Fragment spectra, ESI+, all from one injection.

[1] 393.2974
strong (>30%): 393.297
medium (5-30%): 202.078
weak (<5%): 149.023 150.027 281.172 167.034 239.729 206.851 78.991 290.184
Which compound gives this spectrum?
Ion formula probably C22H42NaO4+. It comes off at 27.8 min. Collision energy 25.

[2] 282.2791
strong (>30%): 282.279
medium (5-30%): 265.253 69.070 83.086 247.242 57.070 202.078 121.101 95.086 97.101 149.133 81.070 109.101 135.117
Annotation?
Tentatively the lipid FA 18:1 amide (C18H35NO, [M+H]+). It comes off at 27.8 min. Collision energy 25.
Fragment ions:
  57.070 C4H9+
  69.070 C5H9+
  81.070 C6H9+
  83.086 C6H11+ (C12H25NO lost)
  95.086 C7H11+ (C11H25NO lost)
  97.101 C7H13+ (C11H23NO lost)
  109.101 C8H13+ (C10H23NO lost)
  121.101 C9H13+ (C9H23NO lost)
  135.117 C10H15+ (C8H21NO lost)
  149.133 C11H17+ (C7H19NO lost)
  247.242 C18H31+ (H2O + NH3 lost)
  265.253 C18H33O+ (NH3 lost)
  282.279 C18H36NO+ (precursor)

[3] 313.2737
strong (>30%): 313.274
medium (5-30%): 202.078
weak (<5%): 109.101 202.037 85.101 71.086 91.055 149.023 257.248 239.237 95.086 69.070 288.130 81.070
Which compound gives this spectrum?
Composition C19H37O3+; not identified further. Likely class: Glycerolipids. It comes off at 27.9 min. Collision energy 25.
Fragment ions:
  69.070 C5H9+
  71.086 C5H11+
  81.070 C6H9+
  85.101 C6H13+
  91.055 C7H7+
  95.086 C7H11+
  109.101 C8H13+
  239.237 C16H31O+ (C3H6O2 lost)
  257.248 C16H33O2+ (C3H4O lost)
  313.274 C19H37O3+ (precursor)

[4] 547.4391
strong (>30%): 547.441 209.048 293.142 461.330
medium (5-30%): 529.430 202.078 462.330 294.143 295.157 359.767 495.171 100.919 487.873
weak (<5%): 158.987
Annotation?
Neutral losses: H2O to 529.430. Tentative formulas, best first: C31H63O5S+, score 0.64. The first would be C31H62O5S as [M+H]+. Assuming C31H63O5S+: fragments: 529.430 C31H61O4S+, 461.330 C25H49O5S+, 295.157 C13H27O5S+, 293.142 C13H25O5S+, 209.048 C7H13O5S+. It comes off at 28.0 min. Collision energy 25.

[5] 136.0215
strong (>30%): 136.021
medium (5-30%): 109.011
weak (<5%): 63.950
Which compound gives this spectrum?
Composition C7H6NS+; not identified further. It comes off at 28.1 min. Collision energy 25.
Fragment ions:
  109.011 C6H5S+ (HCN lost)
  136.021 C7H6NS+ (precursor)

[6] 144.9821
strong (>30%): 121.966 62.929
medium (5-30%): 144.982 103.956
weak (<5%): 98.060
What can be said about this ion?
Reads as inorganic or metal-containing ion. It comes off at 28.1 min. Collision energy 25.

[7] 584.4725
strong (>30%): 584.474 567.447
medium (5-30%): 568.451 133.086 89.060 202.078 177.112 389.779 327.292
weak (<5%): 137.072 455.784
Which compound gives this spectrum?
Ion C30H66NO9+, likely [M+NH4]+ of C30H62O9; structure open. Likely class: Organooxygen compounds. It comes off at 28.3 min. Collision energy 25.
Fragment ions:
  89.060 C4H9O2+
  133.086 C6H13O3+
  177.112 C8H17O4+
  567.447 C30H63O9+ (NH3 lost)
  584.474 C30H66NO9+ (precursor)
Candidates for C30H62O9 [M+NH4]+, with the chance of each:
  CCCCCCCCCCCCCCOCCOCCOCCOCCOCCOCCOCCOCCO, p=0.51
  none of these, p=0.49

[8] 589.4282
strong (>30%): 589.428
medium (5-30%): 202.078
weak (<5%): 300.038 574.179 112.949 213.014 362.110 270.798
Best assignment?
Composition C30H62NaO9+; not identified further. This ion alone may not settle the call. It comes off at 28.4 min. Collision energy 25.

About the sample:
Sample origin: Homo sapiens
MS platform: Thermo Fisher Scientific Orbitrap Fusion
Study design: The study asks whether maternal vitamin D status relates to neuroactive metabolites in breast milk and in the stool of breastfed infants. Three mother-infant dyads with sufficient and three with deficient maternal serum vitamin D were compared by untargeted LC-MS/MS of milk and stool.
Sample metadata: extract: methanol; material: infant stool; clinical group: maternal vitamin D deficient (25-D <20 ng/mL); chromatography: Reversed phase; Phenomenex Luna C18 (100 mm x 1 mm, 3-micron, 100 angstrom Pore); vitamin d status: Low
Dataset: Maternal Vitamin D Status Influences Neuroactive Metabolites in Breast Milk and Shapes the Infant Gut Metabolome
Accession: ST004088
